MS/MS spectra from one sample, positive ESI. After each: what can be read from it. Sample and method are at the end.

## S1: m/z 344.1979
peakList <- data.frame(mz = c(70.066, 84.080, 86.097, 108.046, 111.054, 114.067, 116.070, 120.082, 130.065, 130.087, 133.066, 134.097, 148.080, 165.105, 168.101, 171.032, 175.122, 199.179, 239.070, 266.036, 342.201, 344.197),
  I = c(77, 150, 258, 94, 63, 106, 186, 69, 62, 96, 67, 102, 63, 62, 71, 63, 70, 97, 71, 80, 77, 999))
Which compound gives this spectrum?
Best ion formula, uncertain: C19H26N3O3+. Another ion of the same compound would help confirm this. tR 3.2 min.

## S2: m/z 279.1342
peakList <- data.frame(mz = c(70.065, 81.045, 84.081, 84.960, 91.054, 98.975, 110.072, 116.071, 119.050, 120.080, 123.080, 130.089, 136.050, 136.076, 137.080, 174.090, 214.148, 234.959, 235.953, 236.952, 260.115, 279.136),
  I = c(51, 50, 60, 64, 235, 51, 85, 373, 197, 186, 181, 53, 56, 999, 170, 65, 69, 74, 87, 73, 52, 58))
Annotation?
[M+H]+ of C14H18N2O4; probably tyrosyl-proline, NC(Cc1ccc(O)cc1)C(=O)N1CCCC1C(=O)O or a near isomer. Likely class: Carboxylic acids and derivatives. This scan alone may not settle the call. (p = 0.89). tR 2.5 min.
Peak formulas, by exact mass: 279.136: precursor; 136.076: C8H10NO+; 123.080: C8H11O+; 120.080: C8H10N+; 119.050: C8H7O+; 116.071: C5H10NO2+; 91.054: C7H7+; 84.081: C5H10N+; 81.045: C4H5N2+; 70.065: C4H8N+
Candidates for C14H18N2O4 [M+H]+, with the chance of each: 89% tyrosyl-proline, NC(Cc1ccc(O)cc1)C(=O)N1CCCC1C(=O)O; 11% none of these

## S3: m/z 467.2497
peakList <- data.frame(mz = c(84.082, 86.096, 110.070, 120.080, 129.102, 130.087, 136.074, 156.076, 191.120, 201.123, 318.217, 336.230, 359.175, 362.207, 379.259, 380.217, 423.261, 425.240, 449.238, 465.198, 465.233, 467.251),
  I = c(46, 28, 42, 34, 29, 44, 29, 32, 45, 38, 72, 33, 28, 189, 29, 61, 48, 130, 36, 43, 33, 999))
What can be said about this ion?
Precursor loses H2O to 449.238, C2H2O to 425.240, CO2 to 423.261. Fragments with one fitting formula: 130.087 C6H12NO2+, 86.096 C5H12N+. tR 3.1 min.

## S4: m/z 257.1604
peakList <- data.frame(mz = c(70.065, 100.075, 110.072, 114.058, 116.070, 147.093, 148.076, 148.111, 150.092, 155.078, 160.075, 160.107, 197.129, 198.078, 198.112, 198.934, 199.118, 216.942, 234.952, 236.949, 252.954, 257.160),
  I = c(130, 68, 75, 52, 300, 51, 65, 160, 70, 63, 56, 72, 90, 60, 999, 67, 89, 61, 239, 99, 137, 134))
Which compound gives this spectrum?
Fragments with one fitting formula: 150.092 C9H12NO+, 70.065 C4H8N+. tR 2.6 min.

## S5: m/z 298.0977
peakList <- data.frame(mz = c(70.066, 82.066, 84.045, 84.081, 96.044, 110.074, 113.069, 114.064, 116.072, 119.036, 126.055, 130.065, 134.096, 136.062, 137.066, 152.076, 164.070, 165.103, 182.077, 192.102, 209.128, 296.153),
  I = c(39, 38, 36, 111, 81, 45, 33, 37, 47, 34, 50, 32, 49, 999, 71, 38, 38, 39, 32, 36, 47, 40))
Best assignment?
Tentatively 5'-methylthioadenosine, CSCC1OC(n2cnc3c(N)ncnc32)C(O)C1O or a related isomer (C11H15N5O3S, [M+H]+). Likely class: 5'-deoxyribonucleosides. (p = 0.58). tR 2.8 min.
Peak formulas, by exact mass: 136.062: C5H6N5+; 134.096: C9H12N+; 126.055: C6H8NO2+; 96.044: C5H6NO+; 84.081: C5H10N+
Candidates for C11H15N5O3S [M+H]+, with the chance of each: 11% 5'-methylthioadenosine, CSCC1OC(n2cnc3c(N)ncnc32)C(O)C1O; 6% CSC1C(O)C(CO)OC1n1cnc2c(N)ncnc21; 3% 2-(6-aminopurin-9-yl)-5-(2-sulfanylethyl)oxolane-3,4-diol, Nc1ncnc2c1ncn2C1OC(CCS)C(O)C1O; 80% none of these

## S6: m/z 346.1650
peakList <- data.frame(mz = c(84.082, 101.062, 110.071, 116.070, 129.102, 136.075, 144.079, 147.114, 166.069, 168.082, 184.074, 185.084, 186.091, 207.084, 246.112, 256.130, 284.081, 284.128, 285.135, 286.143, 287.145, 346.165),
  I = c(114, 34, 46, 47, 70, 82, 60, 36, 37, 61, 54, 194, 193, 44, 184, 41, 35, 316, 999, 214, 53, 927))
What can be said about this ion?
Precursor loses C2H4O2 to 286.143. Fragments with one fitting formula: 168.082 C12H10N+. tR 2.7 min.

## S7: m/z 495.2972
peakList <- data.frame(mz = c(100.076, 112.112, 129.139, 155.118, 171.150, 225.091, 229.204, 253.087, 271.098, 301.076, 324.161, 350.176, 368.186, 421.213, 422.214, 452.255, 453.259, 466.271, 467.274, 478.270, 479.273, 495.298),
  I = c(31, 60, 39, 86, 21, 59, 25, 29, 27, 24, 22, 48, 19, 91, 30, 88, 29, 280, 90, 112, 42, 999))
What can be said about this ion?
C28H39N4O4+; most likely C28H38N4O4 as [M+H]+. No structure assigned. (p = 0.77). tR 3.3 min.
Peak formulas, by exact mass: 495.298: precursor; 478.270: C28H36N3O4+ (loss of NH3); 466.271: C27H36N3O4+ (loss of CH3N); 452.255: C26H34N3O4+ (loss of C2H5N); 421.213: C25H29N2O4+ (loss of C3H10N2); 368.186: C22H26NO4+; 350.176: C22H24NO3+; 324.161: C20H22NO3+; 271.098: C17H11N4+; 253.087: C16H13O3+; 229.204: C11H25N4O+; 225.091: C15H13O2+; 171.150: C9H19N2O+; 155.118: C8H15N2O+; 129.139: C7H17N2+; 112.112: C7H14N+; 100.076: C5H10NO+
Candidates for C28H38N4O4 [M+H]+, with the chance of each: 17% O=C1CC2NCCCNCCCCN(CCCN1)C(=O)CCc1ccc(O)c(c1)Oc1ccc2cc1 (in silico); 83% none of these

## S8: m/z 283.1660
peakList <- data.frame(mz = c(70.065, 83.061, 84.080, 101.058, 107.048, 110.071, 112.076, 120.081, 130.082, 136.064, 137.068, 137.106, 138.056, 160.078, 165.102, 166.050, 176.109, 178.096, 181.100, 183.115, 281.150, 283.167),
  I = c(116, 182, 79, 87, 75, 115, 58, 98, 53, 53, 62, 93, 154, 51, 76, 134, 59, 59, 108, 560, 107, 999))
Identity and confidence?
Fragments with one fitting formula: 120.081 C8H10N+, 112.076 C6H10NO+, 110.071 C5H8N3+, 84.080 C5H10N+, 83.061 C4H7N2+, 70.065 C4H8N+. Often a marker: 120.081 (phenylalanine immonium), 110.071 (histidine immonium), 70.065 (proline immonium); isomers are possible. tR 2.8 min.

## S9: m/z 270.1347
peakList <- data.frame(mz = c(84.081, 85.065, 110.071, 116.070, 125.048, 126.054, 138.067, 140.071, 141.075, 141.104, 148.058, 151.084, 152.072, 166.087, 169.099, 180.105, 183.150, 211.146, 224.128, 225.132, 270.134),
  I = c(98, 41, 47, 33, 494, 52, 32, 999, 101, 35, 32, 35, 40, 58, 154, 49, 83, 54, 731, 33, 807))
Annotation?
Best ion formula, uncertain: C13H20NO5+. (p = 0.53). tR 2.7 min.
Peak formulas, by exact mass: 270.134: precursor; 224.128: C12H18NO3+ (loss of CH2O2); 166.087: C9H12NO2+; 152.072: C8H10NO2+; 140.071: C7H10NO2+; 126.054: C6H8NO2+; 125.048: C6H7NO2+•; 85.065: C5H9O+; 84.081: C5H10N+

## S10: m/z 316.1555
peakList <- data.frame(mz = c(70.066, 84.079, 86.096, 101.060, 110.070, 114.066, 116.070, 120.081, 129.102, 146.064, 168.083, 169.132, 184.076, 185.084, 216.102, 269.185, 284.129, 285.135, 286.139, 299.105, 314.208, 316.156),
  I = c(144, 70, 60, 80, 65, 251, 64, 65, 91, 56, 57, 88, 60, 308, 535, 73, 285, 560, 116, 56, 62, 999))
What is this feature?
Tentative formulas, best first: C18H22NO4+ 0.71. Assuming C18H22NO4+: main product ions: 284.129 C17H18NO3+, 216.102 C13H14NO2+, 184.076 C12H10NO+, 120.081 C8H10N+, 101.060 C5H9O2+, 86.096 C5H12N+. Precursor loses CH4O to 284.129. tR 2.9 min.

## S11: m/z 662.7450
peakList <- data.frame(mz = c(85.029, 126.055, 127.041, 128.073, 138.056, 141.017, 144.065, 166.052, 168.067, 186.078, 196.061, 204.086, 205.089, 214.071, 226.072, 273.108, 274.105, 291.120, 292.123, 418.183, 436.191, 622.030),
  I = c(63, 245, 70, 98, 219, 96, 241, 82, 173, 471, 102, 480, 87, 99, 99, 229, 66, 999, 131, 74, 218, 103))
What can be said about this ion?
Fragments with one fitting formula: 144.065 C6H10NO3+, 126.055 C6H8NO2+, 85.029 C4H5O2+. tR 2.6 min.

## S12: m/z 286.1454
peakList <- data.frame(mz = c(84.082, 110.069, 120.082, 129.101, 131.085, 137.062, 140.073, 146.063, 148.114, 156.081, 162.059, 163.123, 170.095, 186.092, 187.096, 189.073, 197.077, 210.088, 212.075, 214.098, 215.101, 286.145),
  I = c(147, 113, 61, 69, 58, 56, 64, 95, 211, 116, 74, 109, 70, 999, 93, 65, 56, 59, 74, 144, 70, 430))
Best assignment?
Tentative formulas, best first: C17H20NO3+ 0.32. Fragments with one fitting formula: 156.081 C11H10N+, 131.085 C10H11+, 120.082 C8H10N+, 84.082 C5H10N+. tR 3.2 min.

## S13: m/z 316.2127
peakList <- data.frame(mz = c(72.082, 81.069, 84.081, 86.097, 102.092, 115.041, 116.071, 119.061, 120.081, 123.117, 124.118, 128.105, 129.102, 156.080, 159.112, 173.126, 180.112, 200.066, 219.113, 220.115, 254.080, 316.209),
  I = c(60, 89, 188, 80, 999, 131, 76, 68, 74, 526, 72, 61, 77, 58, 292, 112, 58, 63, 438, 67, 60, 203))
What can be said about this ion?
C16H30NO5+; most likely C16H29NO5 as [M+H]+. No structure assigned. This scan alone may not settle the call. (p = 0.85). tR 3.1 min.
Peak formulas, by exact mass: 316.209: precursor; 123.117: C9H15+; 120.081: C8H10N+; 116.071: C5H10NO2+; 115.041: C8H5N+•; 102.092: C5H12NO+; 86.097: C5H12N+; 84.081: C5H10N+; 81.069: C6H9+
Candidates for C16H29NO5 [M+H]+, with the chance of each: 9% COC(=O)CCC(=O)OCCN1C(C)(C)CC(O)CC1(C)C; 3% CC1(C)CC(OC(=O)CCCC(=O)O)CC(C)(C)N1CCO (in silico); 88% none of these

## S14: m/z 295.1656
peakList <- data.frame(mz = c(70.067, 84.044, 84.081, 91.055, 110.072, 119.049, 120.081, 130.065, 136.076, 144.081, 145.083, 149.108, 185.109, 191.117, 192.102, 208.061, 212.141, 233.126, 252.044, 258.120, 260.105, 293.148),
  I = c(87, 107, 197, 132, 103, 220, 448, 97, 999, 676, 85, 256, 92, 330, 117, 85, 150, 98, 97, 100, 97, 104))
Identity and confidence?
Tentatively H-Tyr-Leu-OH, CC(C)CC(NC(=O)C(N)Cc1ccc(O)cc1)C(=O)O or a related isomer (C15H22N2O4, [M+H]+). (p = 0.59). tR 2.9 min.
Peak formulas, by exact mass: 208.061: C10H10NO4+ (loss of C5H13N); 192.102: C11H14NO2+; 149.108: C9H13N2+; 144.081: C10H10N+; 136.076: C8H10NO+; 130.065: C9H8N+; 120.081: C8H10N+; 119.049: C8H7O+; 91.055: C7H7+; 84.081: C5H10N+; 84.044: C4H6NO+

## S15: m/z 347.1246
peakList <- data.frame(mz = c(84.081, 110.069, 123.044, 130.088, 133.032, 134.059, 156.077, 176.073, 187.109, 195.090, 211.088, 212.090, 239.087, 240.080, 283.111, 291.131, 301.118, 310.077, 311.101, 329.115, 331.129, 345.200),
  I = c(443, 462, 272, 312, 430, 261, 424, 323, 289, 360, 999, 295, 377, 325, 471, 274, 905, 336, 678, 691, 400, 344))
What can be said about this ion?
C17H19N2O6+; most likely C17H18N2O6 as [M+H]+. No structure assigned. tR 3.1 min.

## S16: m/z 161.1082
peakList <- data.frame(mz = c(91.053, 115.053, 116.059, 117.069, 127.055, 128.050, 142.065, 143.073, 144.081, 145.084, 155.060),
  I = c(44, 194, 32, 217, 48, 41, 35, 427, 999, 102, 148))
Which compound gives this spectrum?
Likely Tryptamine, NCCc1c[nH]c2ccccc12 (C10H12N2, [M+H]+). Likely class: Indoles and derivatives. (p = 0.83). tR 2.7 min.
Peak formulas, by exact mass: 144.081: C10H10N+ (loss of NH3); 143.073: C10H9N+•; 115.053: C9H7+ (loss of CH6N2); 91.053: C7H7+ (loss of C3H6N2)
Candidates for C10H12N2 [M+H]+, with the chance of each: 83% Tryptamine, NCCc1c[nH]c2ccccc12; 17% none of these

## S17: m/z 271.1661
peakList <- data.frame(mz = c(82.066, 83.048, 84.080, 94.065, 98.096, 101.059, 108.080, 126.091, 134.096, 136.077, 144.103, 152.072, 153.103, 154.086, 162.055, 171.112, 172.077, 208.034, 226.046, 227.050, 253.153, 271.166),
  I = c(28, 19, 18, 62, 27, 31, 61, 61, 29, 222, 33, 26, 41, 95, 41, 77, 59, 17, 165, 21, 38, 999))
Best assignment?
C13H23N2O4+; most likely C13H22N2O4 as [M+H]+. No structure assigned. (p = 0.75). tR 3.0 min.
Peak formulas, by exact mass: 271.166: precursor; 172.077: C11H10NO+ (loss of C2H13NO3); 154.086: C8H12NO2+; 153.103: C8H13N2O+; 144.103: C7H14NO2+; 136.077: C8H10NO+; 134.096: C9H12N+; 126.091: C7H12NO+; 108.080: C7H10N+; 101.059: C5H9O2+; 98.096: C6H12N+; 94.065: C6H8N+; 83.048: C5H7O+
Candidates for C13H22N2O4 [M+H]+, with the chance of each: 10% O=C(O)CCCCN=CCC=NCCCCC(=O)O (in silico); 90% none of these

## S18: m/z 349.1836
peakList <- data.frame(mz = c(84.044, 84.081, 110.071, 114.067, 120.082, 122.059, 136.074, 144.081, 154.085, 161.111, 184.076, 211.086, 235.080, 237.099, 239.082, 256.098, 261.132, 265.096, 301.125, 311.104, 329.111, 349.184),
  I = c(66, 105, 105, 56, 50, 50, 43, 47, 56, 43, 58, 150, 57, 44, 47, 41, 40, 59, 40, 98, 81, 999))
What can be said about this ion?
Tentative formulas, best first: C12H25N6O6+ 0.10. Fragments with one fitting formula: 144.081 C10H10N+, 120.082 C8H10N+, 110.071 C5H8N3+, 84.081 C5H10N+, 84.044 C4H6NO+. Often a marker: 120.082 (phenylalanine immonium), 110.071 (histidine immonium), 84.081 (lysine or pipecolate immonium); isomers are possible. tR 3.1 min.

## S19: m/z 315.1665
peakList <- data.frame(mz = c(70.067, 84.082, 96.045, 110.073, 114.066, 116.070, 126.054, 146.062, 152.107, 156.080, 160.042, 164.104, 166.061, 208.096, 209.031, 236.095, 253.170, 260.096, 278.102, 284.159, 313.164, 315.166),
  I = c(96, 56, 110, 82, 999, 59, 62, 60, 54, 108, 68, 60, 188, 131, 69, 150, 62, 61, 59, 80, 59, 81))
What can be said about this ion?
Fragments with one fitting formula: 166.061 C7H8N3O2+, 114.066 C4H8N3O+, 96.045 C5H6NO+. tR 3.2 min.

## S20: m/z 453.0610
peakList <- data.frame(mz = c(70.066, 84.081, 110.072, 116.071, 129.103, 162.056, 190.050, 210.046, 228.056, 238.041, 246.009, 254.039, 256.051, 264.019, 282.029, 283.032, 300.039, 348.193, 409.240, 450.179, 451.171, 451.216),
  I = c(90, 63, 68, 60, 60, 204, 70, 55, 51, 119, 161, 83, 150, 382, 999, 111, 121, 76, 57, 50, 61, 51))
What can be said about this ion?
Fragments with one fitting formula: 129.103 C6H13N2O+, 116.071 C5H10NO2+, 110.072 C5H8N3+, 84.081 C5H10N+. tR 3.0 min.

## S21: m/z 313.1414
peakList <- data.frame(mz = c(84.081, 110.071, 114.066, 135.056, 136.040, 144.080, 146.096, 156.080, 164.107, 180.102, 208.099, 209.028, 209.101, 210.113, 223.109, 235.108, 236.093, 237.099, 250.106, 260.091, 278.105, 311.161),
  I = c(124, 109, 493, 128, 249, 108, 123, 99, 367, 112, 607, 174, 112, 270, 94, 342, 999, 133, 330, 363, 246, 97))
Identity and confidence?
C14H21N2O6+; most likely C14H20N2O6 as [M+H]+. No structure assigned. (p = 0.71). tR 3.2 min.
Peak formulas, by exact mass: 237.099: C12H15NO4+•; 236.093: C12H14NO4+ (loss of C2H7NO2); 235.108: C12H15N2O3+ (loss of C2H6O3); 210.113: C11H16NO3+; 180.102: C10H14NO2+; 164.107: C10H14NO+; 146.096: C10H12N+; 144.080: C10H10N+; 136.040: C7H6NO2+; 135.056: C7H7N2O+; 84.081: C5H10N+

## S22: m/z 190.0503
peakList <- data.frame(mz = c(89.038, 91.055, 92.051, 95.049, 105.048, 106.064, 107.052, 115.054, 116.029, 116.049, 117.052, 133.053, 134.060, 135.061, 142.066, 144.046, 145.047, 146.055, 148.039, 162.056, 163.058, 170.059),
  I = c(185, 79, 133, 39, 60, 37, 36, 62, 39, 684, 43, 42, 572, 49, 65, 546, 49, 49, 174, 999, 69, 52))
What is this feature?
Likely Kynurenic acid, O=C(O)c1cc(=O)c2ccccc2[nH]1 (C10H7NO3, [M+H]+). Likely class: Quinolines and derivatives. This scan alone may not settle the call. (p = 0.74). tR 3.0 min.
Peak formulas, by exact mass: 162.056: C9H8NO2+ (loss of CO); 148.039: C8H6NO2+ (loss of C2H2O); 134.060: C8H8NO+ (loss of C2O2); 116.049: C8H6N+ (loss of C2H2O3); 115.054: C9H7+ (loss of CHNO3); 91.055: C7H7+ (loss of C3HNO3); 89.038: C7H5+
Candidates for C10H7NO3 [M+H]+, with the chance of each: 74% Kynurenic acid, O=C(O)c1cc(=O)c2ccccc2[nH]1; 5% 8-hydroxy-2-quinolinecarboxylic acid, O=C(O)c1ccc2cccc(O)c2n1; 21% none of these

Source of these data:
Species: Mus musculus
MS platform: maXis
Preparation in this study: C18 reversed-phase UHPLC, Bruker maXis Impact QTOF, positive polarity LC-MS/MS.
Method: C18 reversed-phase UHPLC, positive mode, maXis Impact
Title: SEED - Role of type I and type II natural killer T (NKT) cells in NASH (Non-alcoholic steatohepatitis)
